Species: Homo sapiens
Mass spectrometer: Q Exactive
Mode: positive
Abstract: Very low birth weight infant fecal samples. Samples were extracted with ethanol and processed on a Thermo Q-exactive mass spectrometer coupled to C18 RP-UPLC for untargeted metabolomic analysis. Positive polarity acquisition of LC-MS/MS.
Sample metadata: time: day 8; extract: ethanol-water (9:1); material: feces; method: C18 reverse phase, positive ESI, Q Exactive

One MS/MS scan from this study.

{"Id": "F1", "ParentMz": 351.2143, "PrecursorCharge": "1+", "RtSec": 147, "moz": [99.044, 105.034, 109.065, 123.042, 123.080, 125.096, 149.060, 167.068, 207.136, 230.070, 235.094, 236.098, 238.085, 247.091, 251.125, 252.129, 277.104, 293.135, 293.172, 301.095, 333.167, 333.203, 334.206, 351.215], "intensity": [1, 3, 1, 1, 1, 1, 2, 1, 1, 1, 7, 1, 1, 1, 4, 1, 1, 2, 1, 1, 1, 5, 1, 100], "ann": ["C5H7O2+", "C7H5O+", "C7H9O+", "C5H8NaO2+", "C8H11O+", "C8H13O+", "C9H9O2+", "C7H12NaO3+ loss of C11H20O2", "C11H20NaO2+ loss of C7H12O3", "", "C11H16NaO4+ loss of C7H16O", "", "", "", "C12H20NaO4+ loss of C6H12O", "", "", "C14H22NaO5+ loss of C4H10", "C15H26NaO4+ loss of C3H6O", "", "", "C18H30NaO4+ loss of H2O", "", "C18H32NaO5+ precursor"]}
Call: Ion C18H32NaO5+, likely [M+Na]+ of C18H32O5; structure open. Confidence 0.81.
